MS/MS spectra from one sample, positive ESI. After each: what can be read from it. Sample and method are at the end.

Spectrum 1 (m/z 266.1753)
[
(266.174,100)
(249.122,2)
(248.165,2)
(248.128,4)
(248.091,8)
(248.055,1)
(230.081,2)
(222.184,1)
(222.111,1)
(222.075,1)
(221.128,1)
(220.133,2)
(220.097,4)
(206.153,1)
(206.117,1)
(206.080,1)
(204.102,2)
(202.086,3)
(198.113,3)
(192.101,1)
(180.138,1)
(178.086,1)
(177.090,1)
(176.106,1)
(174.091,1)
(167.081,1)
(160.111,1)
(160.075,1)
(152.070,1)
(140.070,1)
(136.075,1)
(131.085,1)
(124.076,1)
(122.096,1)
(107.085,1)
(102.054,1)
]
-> Mass differences fit H2O to 248.165, C2H6O to 220.133, C5H8 to 198.113. Fragments with one fitting formula: 136.075 C8H10NO+, 124.076 C7H10NO+, 107.085 C8H11+. No formula scored well. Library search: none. Eluted at 146 s.

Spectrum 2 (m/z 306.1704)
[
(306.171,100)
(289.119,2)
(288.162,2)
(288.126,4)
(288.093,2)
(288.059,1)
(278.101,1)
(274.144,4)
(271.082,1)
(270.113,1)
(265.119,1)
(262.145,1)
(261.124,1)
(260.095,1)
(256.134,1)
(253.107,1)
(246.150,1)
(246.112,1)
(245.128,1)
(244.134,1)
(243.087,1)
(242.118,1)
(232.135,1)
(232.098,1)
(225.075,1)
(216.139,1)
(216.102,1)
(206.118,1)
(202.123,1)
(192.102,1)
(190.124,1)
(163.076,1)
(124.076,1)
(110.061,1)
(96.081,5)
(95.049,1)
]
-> C17H24NO4+; most likely C17H23NO4 as [M+H]+. No structure assigned. Eluted at 142 s.
Peak assignments: 95.049 C6H7O+ | 96.081 C6H10N+ | 110.061 C6H8NO+ | 124.076 C7H10NO+ | 163.076 C10H11O2+ | 192.102 C11H14NO2+ | 202.123 C13H16NO+ | 206.118 C12H16NO2+ | 216.102 C13H14NO2+ | 216.139 C14H18NO+ | 232.098 C13H14NO3+ | 242.118 C15H16NO2+ | 244.134 C15H18NO2+ | 246.112 C14H16NO3+ | 246.150 C15H20NO2+ | 256.134 C16H18NO2+ | 262.145 C15H20NO3+ | 274.144 C16H20NO3+ | 306.171 C17H24NO4+ (precursor)

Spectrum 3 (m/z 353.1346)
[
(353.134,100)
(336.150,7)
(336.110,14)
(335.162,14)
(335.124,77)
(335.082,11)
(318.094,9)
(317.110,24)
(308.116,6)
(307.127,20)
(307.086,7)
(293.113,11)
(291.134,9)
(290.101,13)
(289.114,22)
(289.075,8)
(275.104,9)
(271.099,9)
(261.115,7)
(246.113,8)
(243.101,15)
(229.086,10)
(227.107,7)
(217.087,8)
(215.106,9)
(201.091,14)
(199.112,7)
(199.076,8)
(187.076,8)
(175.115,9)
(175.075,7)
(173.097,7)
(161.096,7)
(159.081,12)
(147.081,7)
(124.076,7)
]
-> Ion formula probably C16H21N2O7+. Eluted at 144 s.
Peak assignments: 124.076 C7H10NO+ | 147.081 C10H11O+ | 159.081 C11H11O+ | 161.096 C11H13O+ | 173.097 C12H13O+ | 175.075 C11H11O2+ | 187.076 C12H11O2+ | 199.076 C13H11O2+ | 199.112 C14H15O+ | 201.091 C13H13O2+ | 215.106 C14H15O2+ | 217.087 C13H13O3+ | 227.107 C15H15O2+ | 229.086 C14H13O3+ | 243.101 C15H15O3+ | 246.113 C14H16NO3+ | 275.104 C14H15N2O4+ | 291.134 C15H19N2O4+ | 293.113 C14H17N2O5+ | 335.124 C16H19N2O6+ | 353.134 C16H21N2O7+ (precursor)

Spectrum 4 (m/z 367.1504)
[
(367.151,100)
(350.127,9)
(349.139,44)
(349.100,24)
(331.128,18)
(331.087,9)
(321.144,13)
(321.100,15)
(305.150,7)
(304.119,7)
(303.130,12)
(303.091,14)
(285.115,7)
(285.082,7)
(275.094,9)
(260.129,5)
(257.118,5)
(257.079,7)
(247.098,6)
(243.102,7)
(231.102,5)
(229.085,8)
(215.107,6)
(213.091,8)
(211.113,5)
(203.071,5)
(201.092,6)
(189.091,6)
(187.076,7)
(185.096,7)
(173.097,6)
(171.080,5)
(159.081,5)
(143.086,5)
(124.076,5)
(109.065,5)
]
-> Ion formula C17H23N2O7+; adduct and structure open. This scan alone may not settle the call. Eluted at 151 s.
Peak assignments: 109.065 C7H9O+ | 124.076 C7H10NO+ | 143.086 C11H11+ | 159.081 C11H11O+ | 171.080 C12H11O+ | 173.097 C12H13O+ | 185.096 C13H13O+ | 187.076 C12H11O2+ | 189.091 C12H13O2+ | 201.092 C13H13O2+ | 203.071 C12H11O3+ | 213.091 C14H13O2+ | 215.107 C14H15O2+ | 229.085 C14H13O3+ | 231.102 C14H15O3+ | 243.102 C15H15O3+ | 257.118 C16H17O3+ | 260.129 C15H18NO3+ | 304.119 C16H18NO5+ | 305.150 C16H21N2O4+ | 321.144 C16H21N2O5+ | 349.139 C17H21N2O6+ | 367.151 C17H23N2O7+ (precursor)

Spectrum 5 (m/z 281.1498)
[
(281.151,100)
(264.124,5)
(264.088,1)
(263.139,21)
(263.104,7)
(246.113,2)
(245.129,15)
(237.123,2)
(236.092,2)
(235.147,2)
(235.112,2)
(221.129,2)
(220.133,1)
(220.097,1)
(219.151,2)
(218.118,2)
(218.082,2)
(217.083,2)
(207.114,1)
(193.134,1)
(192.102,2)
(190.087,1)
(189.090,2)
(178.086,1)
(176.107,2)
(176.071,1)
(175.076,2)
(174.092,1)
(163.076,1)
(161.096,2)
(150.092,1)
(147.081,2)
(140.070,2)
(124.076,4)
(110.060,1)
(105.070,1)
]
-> Ion formula C14H21N2O4+; adduct and structure open. This scan alone may not settle the call. Eluted at 150 s.
Peak assignments: 105.070 C8H9+ | 110.060 C6H8NO+ | 124.076 C7H10NO+ | 140.070 C7H10NO2+ | 147.081 C10H11O+ | 150.092 C9H12NO+ | 161.096 C11H13O+ | 163.076 C10H11O2+ | 174.092 C11H12NO+ | 175.076 C11H11O2+ | 176.071 C10H10NO2+ | 176.107 C11H14NO+ | 178.086 C10H12NO2+ | 189.090 C12H13O2+ | 190.087 C11H12NO2+ | 192.102 C11H14NO2+ | 193.134 C11H17N2O+ | 218.082 C12H12NO3+ | 218.118 C13H16NO2+ | 220.097 C12H14NO3+ | 220.133 C13H18NO2+ | 221.129 C12H17N2O2+ | 236.092 C12H14NO4+ | 237.123 C12H17N2O3+ | 245.129 C14H17N2O2+ | 246.113 C14H16NO3+ | 263.139 C14H19N2O3+ | 264.124 C14H18NO4+ | 281.151 C14H21N2O4+ (precursor)

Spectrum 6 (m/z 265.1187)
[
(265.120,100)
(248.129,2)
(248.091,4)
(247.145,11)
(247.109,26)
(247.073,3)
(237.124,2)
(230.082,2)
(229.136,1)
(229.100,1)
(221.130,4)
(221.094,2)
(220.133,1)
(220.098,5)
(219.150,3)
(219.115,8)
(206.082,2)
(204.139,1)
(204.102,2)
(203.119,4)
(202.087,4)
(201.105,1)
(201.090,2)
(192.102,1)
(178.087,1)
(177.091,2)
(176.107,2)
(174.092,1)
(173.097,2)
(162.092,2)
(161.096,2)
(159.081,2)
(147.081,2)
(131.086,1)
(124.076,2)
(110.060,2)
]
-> Ion formula probably C13H17N2O4+. Eluted at 139 s.
Peak assignments: 110.060 C6H8NO+ | 124.076 C7H10NO+ | 131.086 C10H11+ | 147.081 C10H11O+ | 159.081 C11H11O+ | 161.096 C11H13O+ | 162.092 C10H12NO+ | 173.097 C12H13O+ | 174.092 C11H12NO+ | 176.107 C11H14NO+ | 177.091 C11H13O2+ | 192.102 C11H14NO2+ | 202.087 C12H12NO2+ | 203.119 C12H15N2O+ | 204.102 C12H14NO2+ | 206.082 C11H12NO3+ | 220.098 C12H14NO3+ | 221.130 C12H17N2O2+ | 230.082 C13H12NO3+ | 237.124 C12H17N2O3+ | 247.109 C13H15N2O3+ | 265.120 C13H17N2O4+ (precursor)

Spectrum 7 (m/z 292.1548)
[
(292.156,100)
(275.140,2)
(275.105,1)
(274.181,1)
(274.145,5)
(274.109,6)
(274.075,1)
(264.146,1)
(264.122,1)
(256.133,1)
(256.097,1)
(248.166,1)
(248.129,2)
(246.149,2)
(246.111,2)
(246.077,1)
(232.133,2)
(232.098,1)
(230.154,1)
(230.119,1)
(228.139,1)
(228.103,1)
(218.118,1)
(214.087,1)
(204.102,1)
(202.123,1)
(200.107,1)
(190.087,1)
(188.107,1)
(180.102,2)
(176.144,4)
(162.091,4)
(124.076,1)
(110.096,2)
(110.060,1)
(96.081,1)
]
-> C16H22NO4+; most likely C16H21NO4 as [M+H]+. No structure assigned. Eluted at 139 s.
Peak assignments: 96.081 C6H10N+ | 110.060 C6H8NO+ | 110.096 C7H12N+ | 124.076 C7H10NO+ | 162.091 C10H12NO+ | 176.144 C12H18N+ | 180.102 C10H14NO2+ | 188.107 C12H14NO+ | 190.087 C11H12NO2+ | 200.107 C13H14NO+ | 202.123 C13H16NO+ | 204.102 C12H14NO2+ | 214.087 C13H12NO2+ | 218.118 C13H16NO2+ | 228.103 C14H14NO2+ | 228.139 C15H18NO+ | 230.119 C14H16NO2+ | 230.154 C15H20NO+ | 232.098 C13H14NO3+ | 232.133 C14H18NO2+ | 246.149 C15H20NO2+ | 248.129 C14H18NO3+ | 256.133 C16H18NO2+ | 264.122 C14H18NO4+ | 292.156 C16H22NO4+ (precursor)

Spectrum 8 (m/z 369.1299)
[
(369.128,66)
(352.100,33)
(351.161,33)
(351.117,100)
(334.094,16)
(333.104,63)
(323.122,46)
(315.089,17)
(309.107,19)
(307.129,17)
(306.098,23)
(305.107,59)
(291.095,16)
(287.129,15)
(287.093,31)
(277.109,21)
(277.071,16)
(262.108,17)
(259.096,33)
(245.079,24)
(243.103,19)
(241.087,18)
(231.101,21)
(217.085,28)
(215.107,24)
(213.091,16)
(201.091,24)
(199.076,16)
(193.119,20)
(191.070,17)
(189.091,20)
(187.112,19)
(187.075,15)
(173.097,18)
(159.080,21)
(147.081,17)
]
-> Mass differences fit H2O + NH3 to 334.094. Fragments with one fitting formula: 159.080 C11H11O+. No formula scored well. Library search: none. Eluted at 145 s.

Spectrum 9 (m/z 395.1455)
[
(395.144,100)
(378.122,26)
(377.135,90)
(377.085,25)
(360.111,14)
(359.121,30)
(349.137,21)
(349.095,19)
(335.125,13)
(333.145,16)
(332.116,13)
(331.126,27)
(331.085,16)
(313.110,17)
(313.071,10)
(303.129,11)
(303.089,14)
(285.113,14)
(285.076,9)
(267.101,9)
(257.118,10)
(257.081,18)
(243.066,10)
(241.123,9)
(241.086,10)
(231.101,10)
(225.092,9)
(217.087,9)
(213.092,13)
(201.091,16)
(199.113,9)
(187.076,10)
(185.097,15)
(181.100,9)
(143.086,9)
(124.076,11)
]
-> Ion formula probably C18H23N2O8+. This scan alone may not settle the call. Eluted at 141 s.
Peak assignments: 124.076 C7H10NO+ | 143.086 C11H11+ | 181.100 C14H13+ | 185.097 C13H13O+ | 187.076 C12H11O2+ | 199.113 C14H15O+ | 201.091 C13H13O2+ | 213.092 C14H13O2+ | 217.087 C13H13O3+ | 225.092 C15H13O2+ | 231.101 C14H15O3+ | 241.086 C15H13O3+ | 241.123 C16H17O2+ | 243.066 C14H11O4+ | 257.081 C15H13O4+ | 257.118 C16H17O3+ | 267.101 C17H15O3+ | 285.076 C16H13O5+ | 285.113 C17H17O4+ | 313.071 C17H13O6+ | 331.126 C14H21NO8+• | 333.145 C17H21N2O5+ | 335.125 C16H19N2O6+ | 377.135 C18H21N2O7+ | 395.144 C18H23N2O8+ (precursor)

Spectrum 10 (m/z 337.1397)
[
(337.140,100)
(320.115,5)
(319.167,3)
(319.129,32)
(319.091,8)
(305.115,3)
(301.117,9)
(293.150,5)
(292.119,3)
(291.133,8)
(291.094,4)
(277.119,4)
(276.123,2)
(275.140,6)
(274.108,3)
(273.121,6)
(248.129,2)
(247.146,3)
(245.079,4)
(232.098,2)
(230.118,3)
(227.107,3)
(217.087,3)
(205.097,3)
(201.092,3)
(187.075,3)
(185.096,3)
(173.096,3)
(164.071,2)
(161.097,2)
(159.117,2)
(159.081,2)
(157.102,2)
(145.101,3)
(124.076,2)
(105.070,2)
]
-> Ion formula probably C16H21N2O6+. Eluted at 145 s.
Peak assignments: 105.070 C8H9+ | 124.076 C7H10NO+ | 145.101 C11H13+ | 157.102 C12H13+ | 159.081 C11H11O+ | 159.117 C12H15+ | 161.097 C11H13O+ | 164.071 C9H10NO2+ | 173.096 C12H13O+ | 185.096 C13H13O+ | 187.075 C12H11O2+ | 201.092 C13H13O2+ | 205.097 C11H13N2O2+ | 217.087 C13H13O3+ | 227.107 C15H15O2+ | 230.118 C14H16NO2+ | 232.098 C13H14NO3+ | 248.129 C14H18NO3+ | 273.121 C12H19NO6+• | 274.108 C15H16NO4+ | 276.123 C15H18NO4+ | 277.119 C14H17N2O4+ | 292.119 C15H18NO5+ | 293.150 C15H21N2O4+ | 319.129 C16H19N2O5+ | 337.140 C16H21N2O6+ (precursor)

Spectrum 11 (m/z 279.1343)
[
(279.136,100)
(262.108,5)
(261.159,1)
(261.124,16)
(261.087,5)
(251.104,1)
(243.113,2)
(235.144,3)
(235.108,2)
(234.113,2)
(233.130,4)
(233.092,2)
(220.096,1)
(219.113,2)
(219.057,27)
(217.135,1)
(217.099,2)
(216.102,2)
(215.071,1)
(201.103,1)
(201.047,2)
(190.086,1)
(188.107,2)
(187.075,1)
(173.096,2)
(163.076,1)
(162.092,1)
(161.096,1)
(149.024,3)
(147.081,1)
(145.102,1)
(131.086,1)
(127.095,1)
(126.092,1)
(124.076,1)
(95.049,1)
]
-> Mass differences fit NH3 to 262.108, H2O to 261.124, CO2 to 235.144, CH2O2 to 233.130. No formula scored well. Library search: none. Eluted at 143 s.

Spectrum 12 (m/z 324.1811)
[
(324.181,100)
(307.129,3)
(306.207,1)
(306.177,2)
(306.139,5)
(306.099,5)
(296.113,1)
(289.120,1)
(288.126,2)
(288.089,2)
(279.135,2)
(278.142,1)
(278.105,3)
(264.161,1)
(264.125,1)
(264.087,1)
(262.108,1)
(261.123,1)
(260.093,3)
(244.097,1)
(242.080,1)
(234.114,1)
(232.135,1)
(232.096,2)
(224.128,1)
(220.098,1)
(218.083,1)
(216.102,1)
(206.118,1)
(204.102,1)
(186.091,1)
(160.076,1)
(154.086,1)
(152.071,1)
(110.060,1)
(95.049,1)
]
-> Ion formula probably C17H26NO5+. This scan alone may not settle the call. Eluted at 141 s.

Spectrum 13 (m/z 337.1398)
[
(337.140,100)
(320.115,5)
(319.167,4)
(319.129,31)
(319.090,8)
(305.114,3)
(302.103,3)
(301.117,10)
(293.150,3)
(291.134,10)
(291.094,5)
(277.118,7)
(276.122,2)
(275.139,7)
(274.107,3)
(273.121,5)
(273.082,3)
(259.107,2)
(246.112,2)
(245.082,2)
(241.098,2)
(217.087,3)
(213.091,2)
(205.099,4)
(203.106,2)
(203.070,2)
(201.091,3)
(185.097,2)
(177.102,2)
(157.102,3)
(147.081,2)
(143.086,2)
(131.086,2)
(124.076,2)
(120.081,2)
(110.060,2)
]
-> C16H21N2O6+; most likely C16H20N2O6 as [M+H]+. No structure assigned. Eluted at 139 s.
Peak assignments: 110.060 C6H8NO+ | 120.081 C8H10N+ | 124.076 C7H10NO+ | 131.086 C10H11+ | 143.086 C11H11+ | 147.081 C10H11O+ | 157.102 C12H13+ | 177.102 C10H13N2O+ | 185.097 C13H13O+ | 201.091 C13H13O2+ | 203.070 C12H11O3+ | 203.106 C13H15O2+ | 213.091 C14H13O2+ | 217.087 C13H13O3+ | 241.098 C14H13N2O2+ | 245.082 C14H13O4+ | 246.112 C14H16NO3+ | 273.121 C12H19NO6+• | 274.107 C15H16NO4+ | 275.139 C15H19N2O3+ | 277.118 C14H17N2O4+ | 291.134 C15H19N2O4+ | 293.150 C15H21N2O4+ | 302.103 C16H16NO5+ | 305.114 C15H17N2O5+ | 319.129 C16H19N2O5+ | 337.140 C16H21N2O6+ (precursor)

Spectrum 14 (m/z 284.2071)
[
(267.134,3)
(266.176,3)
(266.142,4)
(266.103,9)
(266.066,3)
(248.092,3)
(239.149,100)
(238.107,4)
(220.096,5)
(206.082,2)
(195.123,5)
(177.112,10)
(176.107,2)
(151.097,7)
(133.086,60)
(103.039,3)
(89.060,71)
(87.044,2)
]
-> Tentatively 3,6,9,12,15-Pentaoxaheptadecan-1-ol, CCOCCOCCOCCOCCOCCO (C12H26O6, [M+NH4]+). Eluted at 147 s.
Peak assignments: 89.060 C4H9O2+ | 133.086 C6H13O3+ | 151.097 C6H15O4+ | 195.123 C8H19O5+ | 239.149 C10H23O6+
Chance of each structure for C12H26O6 [M+NH4]+: 3,6,9,12,15-Pentaoxaheptadecan-1-ol, CCOCCOCCOCCOCCOCCO (53%) | not listed (47%)

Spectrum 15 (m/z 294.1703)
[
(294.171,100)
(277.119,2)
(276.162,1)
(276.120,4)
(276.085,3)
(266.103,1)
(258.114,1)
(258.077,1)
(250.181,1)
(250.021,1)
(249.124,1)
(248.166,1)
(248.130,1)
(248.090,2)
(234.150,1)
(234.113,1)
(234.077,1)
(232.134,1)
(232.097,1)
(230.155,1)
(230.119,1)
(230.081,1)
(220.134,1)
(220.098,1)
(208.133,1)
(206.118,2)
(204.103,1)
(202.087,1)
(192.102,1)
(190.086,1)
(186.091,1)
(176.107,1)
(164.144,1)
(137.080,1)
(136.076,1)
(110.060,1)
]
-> Ion formula probably C16H24NO4+. Eluted at 144 s.

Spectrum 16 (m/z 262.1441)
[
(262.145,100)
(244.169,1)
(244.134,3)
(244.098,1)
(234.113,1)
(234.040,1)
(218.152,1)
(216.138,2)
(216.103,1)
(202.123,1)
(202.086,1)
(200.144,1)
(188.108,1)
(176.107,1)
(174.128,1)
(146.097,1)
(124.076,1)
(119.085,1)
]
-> Tentatively O=C1C=C2C(CCN3C(=O)CC4CCCCC243)CO1 (C15H19NO3, [M+H]+). Eluted at 142 s.
Peak assignments: 119.085 C9H11+ | 124.076 C7H10NO+ | 146.097 C10H12N+ | 174.128 C12H16N+ | 176.107 C11H14NO+ | 188.108 C12H14NO+ | 200.144 C14H18N+ | 202.086 C12H12NO2+ | 202.123 C13H16NO+ | 216.138 C14H18NO+ | 234.113 C13H16NO3+ | 244.134 C15H18NO2+ | 262.145 C15H20NO3+ (precursor)
Chance of each structure for C15H19NO3 [M+H]+: O=C1C=C2C(CCN3C(=O)CC4CCCCC243)CO1 (53%) | CC1=C2CC34OC3(C)CC3NC34C(C)CC2OC1=O (12%) | O=C1C=C2CCN3C(=O)CC4CCCCC43C2CO1 (6%) | not listed (29%)

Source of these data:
Source given for the study: environmental samples
Mass spectrometer: Q Exactive
Sample: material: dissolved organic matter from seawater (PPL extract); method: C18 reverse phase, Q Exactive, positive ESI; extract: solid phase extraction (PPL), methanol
Data set: Lab ETNP 2017 and 2018
